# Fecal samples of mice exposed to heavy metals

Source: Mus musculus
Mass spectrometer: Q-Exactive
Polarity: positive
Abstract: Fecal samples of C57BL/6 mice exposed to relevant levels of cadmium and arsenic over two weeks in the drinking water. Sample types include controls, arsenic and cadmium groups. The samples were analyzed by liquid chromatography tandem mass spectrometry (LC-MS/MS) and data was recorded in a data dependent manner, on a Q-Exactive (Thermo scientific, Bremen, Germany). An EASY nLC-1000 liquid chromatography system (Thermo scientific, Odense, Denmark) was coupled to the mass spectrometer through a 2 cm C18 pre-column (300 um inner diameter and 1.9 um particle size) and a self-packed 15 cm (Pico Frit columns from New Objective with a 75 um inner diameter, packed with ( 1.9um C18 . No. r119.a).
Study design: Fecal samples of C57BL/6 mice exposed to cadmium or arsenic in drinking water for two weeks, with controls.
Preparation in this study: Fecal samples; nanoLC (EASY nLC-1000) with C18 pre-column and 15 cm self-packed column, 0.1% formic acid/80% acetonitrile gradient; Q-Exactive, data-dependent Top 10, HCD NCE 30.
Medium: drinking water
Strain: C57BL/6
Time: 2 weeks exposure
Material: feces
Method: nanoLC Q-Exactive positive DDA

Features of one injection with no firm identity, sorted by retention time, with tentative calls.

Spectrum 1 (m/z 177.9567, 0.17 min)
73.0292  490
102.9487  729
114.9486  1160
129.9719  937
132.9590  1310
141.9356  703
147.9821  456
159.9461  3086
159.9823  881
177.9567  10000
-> Likely inorganic or metal-containing ion.

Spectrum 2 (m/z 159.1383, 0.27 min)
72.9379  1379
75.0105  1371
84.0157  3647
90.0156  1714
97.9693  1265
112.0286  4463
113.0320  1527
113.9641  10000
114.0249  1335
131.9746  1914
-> C9H19O2+; most likely C9H18O2 as [M+H]+. No structure assigned. Some main peaks are unassigned, so the spectrum may be mixed.

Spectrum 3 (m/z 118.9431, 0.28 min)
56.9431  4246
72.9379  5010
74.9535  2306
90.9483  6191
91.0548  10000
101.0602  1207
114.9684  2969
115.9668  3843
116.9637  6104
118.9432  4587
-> Reads as iron adduct ion (FeC2H2NNa+).
